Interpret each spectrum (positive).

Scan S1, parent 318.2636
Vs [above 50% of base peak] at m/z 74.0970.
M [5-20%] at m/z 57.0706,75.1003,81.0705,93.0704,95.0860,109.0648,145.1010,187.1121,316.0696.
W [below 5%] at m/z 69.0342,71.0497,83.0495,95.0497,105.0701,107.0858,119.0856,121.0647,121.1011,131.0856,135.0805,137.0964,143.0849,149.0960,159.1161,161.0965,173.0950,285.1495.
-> Fragments with one fitting formula: 109.0648 C7H9O+, 95.0860 C7H11+, 93.0704 C7H9+. RT = 2.2 min

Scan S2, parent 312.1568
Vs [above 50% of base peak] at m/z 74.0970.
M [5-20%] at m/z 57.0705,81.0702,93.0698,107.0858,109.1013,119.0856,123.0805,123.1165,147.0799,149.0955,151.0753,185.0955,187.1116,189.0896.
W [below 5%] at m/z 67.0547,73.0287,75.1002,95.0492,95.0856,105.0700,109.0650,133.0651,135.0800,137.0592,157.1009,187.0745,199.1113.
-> Fragments with one fitting formula: 123.0805 C8H11O+, 119.0856 C9H11+, 109.1013 C8H13+, 107.0858 C8H11+, 93.0698 C7H9+, 81.0702 C6H9+. RT = 2.3 min

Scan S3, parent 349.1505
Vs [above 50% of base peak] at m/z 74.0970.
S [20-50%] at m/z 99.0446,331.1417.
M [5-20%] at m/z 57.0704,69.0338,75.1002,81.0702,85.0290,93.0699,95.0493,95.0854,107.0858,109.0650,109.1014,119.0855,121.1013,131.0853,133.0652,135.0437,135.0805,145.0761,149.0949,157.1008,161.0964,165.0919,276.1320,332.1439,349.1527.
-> Fragments with one fitting formula: 145.0761 C9H9N2+, 109.0650 C7H9O+, 107.0858 C8H11+, 99.0446 C5H7O2+, 95.0854 C7H11+, 81.0702 C6H9+, 69.0338 C4H5O+, 57.0704 C4H9+. RT = 2.2 min

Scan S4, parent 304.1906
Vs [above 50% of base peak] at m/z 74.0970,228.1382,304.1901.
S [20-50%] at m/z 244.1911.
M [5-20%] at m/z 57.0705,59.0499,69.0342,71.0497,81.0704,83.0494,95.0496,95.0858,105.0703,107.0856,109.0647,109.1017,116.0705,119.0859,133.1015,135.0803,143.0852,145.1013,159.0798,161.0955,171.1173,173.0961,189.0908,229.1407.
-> Tentative composition C18H26NO3+. (p = 0.60). RT = 2.3 min

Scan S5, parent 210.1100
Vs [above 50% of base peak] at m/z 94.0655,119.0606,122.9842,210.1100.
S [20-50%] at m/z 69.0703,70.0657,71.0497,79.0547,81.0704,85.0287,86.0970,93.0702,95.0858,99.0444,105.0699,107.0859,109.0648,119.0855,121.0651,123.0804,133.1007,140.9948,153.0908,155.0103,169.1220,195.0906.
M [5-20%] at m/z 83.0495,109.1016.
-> Ion C9H17NNaO3+, likely [M+Na]+ of C9H17NO3; structure open. Another ion of the same compound would help confirm this. (p = 0.74). RT = 2.3 min

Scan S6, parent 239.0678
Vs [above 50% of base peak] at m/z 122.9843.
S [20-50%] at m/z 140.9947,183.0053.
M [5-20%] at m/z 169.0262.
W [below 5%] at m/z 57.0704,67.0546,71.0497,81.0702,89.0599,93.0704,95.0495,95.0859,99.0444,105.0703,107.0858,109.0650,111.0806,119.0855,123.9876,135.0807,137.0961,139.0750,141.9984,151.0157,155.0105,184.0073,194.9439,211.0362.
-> Peaks explained: 140.9947 C2H6O5P+, 122.9843 C2H4O4P+. Tentative composition C8H16O6P+. (p = 0.67). RT = 2.3 min.
Ranked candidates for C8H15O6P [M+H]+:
- acetyl 2-diethoxyphosphorylacetate, CCOP(=O)(CC(=O)OC(C)=O)OCC, p=0.26
- none of these, p=0.74

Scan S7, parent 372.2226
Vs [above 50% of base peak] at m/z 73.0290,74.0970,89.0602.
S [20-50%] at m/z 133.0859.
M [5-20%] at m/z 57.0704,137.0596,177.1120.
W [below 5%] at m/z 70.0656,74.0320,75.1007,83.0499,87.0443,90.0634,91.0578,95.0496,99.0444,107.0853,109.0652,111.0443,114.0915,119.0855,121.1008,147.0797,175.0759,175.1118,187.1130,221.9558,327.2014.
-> Tentative composition C15H34NO9+. (p = 0.71). RT = 2.2 min

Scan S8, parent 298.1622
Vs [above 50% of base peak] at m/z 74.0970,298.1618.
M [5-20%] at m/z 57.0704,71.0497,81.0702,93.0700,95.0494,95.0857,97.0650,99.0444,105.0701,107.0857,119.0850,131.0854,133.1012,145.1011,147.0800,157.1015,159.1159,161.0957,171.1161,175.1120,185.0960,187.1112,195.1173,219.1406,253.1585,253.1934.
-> Ion C13H25NNaO5+, likely [M+Na]+ of C13H25NO5; structure open. Another ion of the same compound would help confirm this. (p = 0.78). RT = 2.2 min

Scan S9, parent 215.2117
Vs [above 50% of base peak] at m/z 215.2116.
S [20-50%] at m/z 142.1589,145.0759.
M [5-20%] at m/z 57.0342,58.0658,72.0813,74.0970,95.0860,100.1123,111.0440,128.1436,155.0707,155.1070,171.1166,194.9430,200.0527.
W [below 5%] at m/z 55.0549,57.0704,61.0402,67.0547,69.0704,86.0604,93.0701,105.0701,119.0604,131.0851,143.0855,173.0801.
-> Tentative composition C12H27N2O+. This spectrum alone may not be enough to confirm it. RT = 2.3 min

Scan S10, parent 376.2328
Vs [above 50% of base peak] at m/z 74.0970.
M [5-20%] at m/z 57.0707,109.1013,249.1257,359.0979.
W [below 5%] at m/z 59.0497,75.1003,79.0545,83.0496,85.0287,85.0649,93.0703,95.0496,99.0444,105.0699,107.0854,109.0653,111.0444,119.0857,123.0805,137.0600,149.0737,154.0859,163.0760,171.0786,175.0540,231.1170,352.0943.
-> Main product ions: 154.0859 C8H12NO2+, 109.1013 C8H13+, 99.0444 C5H7O2+, 95.0496 C6H7O+, 74.0970 C4H12N+, 57.0707 C4H9+. Tentative composition C18H34NO7+. (p = 0.60). RT = 2.3 min

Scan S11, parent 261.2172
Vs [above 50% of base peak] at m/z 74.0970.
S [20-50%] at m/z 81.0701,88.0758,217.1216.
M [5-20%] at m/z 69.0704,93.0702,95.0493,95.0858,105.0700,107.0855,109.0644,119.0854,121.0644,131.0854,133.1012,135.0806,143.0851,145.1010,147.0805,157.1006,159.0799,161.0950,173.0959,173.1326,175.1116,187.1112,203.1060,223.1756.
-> Fragments with one fitting formula: 88.0758 C4H10NO+, 81.0701 C6H9+, 69.0704 C5H9+. RT = 2.3 min

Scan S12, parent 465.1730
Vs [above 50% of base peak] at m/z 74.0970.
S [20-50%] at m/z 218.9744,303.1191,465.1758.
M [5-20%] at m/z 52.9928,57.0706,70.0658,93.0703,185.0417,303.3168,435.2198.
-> The ion is C21H30NaO10+. Another ion of the same compound would help confirm this. Much of the strong signal is not assigned to this ion. RT = 2.3 min

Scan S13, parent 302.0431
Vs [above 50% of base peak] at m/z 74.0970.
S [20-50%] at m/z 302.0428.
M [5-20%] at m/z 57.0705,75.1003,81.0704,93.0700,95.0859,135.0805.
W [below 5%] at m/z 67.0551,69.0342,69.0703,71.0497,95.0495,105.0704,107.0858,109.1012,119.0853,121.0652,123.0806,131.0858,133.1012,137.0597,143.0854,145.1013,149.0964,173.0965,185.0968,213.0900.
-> Formula candidates: C13H17ClNOS2+, score 0.11. Fragments with one fitting formula: 135.0805 C9H11O+, 95.0859 C7H11+, 93.0700 C7H9+, 81.0704 C6H9+, 74.0970 C4H12N+. RT = 2.2 min

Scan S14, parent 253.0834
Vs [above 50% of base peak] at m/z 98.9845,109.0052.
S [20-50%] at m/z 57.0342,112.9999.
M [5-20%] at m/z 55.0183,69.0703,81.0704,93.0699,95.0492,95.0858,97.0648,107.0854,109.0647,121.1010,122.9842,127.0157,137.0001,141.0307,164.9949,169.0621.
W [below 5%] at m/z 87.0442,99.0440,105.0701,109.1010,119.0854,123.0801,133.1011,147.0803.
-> Peaks explained: 127.0157 C2H8O4P+, 112.9999 CH6O4P+, 109.0052 C2H6O3P+, 98.9845 H4O4P+, 95.0858 C7H11+, 57.0342 C3H5O+. Tentative composition C9H18O6P+. (p = 0.60). RT = 2.3 min.
Ranked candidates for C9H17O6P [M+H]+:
- 2-[2-(2-prop-2-ynoxyethoxy)ethoxy]ethylphosphonic acid, C#CCOCCOCCOCCP(=O)(O)O, p=0.20
- methyl 4-diethoxyphosphoryloxybut-2-enoate, CCOP(=O)(OCC)OCC=CC(=O)OC, p=0.07
- none of these, p=0.73

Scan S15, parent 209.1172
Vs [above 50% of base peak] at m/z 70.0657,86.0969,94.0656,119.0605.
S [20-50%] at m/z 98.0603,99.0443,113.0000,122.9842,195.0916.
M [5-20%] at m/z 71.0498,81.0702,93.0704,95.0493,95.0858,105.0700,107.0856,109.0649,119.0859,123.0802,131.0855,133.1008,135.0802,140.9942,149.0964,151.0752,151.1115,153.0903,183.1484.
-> Losses from the precursor: C2H4O2 to 149.0964. Fragments with one fitting formula: 149.0964 C10H13O+, 123.0802 C8H11O+, 109.0649 C7H9O+, 107.0856 C8H11+, 99.0443 C5H7O2+, 95.0493 C6H7O+, 93.0704 C7H9+, 86.0969 C5H12N+. RT = 2.3 min

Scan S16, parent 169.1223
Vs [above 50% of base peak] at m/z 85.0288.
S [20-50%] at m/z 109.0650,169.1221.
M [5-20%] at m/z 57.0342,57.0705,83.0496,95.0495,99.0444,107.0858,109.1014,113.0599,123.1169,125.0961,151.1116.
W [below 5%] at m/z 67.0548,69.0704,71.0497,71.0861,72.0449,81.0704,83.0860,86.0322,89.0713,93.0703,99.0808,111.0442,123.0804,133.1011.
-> Ion C10H17O2+, likely [M+H]+ of C10H16O2; structure open. (p = 0.80). RT = 2.3 min

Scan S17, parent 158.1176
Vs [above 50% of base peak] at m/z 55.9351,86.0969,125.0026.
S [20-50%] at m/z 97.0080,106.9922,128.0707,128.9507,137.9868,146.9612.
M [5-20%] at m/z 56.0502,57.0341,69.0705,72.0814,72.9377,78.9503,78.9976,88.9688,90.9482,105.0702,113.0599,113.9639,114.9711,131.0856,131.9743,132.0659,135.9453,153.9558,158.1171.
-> Tentative composition C8H16NO2+. This spectrum alone may not be enough to confirm it. Much of the strong signal is not assigned to this ion. RT = 2.3 min

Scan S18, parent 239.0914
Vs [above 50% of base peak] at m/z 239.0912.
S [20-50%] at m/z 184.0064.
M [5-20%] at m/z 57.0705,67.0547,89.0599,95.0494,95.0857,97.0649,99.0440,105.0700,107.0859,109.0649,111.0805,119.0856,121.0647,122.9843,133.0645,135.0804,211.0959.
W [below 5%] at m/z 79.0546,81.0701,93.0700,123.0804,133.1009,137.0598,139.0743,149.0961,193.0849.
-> Tentative composition C12H15O5+. (p = 0.84). RT = 2.2 min

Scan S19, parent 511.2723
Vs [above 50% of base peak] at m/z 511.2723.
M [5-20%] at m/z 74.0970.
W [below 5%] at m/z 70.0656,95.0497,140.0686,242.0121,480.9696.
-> Fragments with one fitting formula: 95.0497 C6H7O+, 74.0970 C4H12N+, 70.0656 C4H8N+. RT = 2.2 min

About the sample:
Source given for the study: environmental samples
MS platform: Q Exactive HF
Preparation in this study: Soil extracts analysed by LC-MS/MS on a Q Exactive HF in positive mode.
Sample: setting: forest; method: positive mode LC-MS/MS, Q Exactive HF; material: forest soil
Data set: Tuebingen Forest Soil Meta-Metabolome
Keywords: Soil, Meta-Metabolome
MassIVE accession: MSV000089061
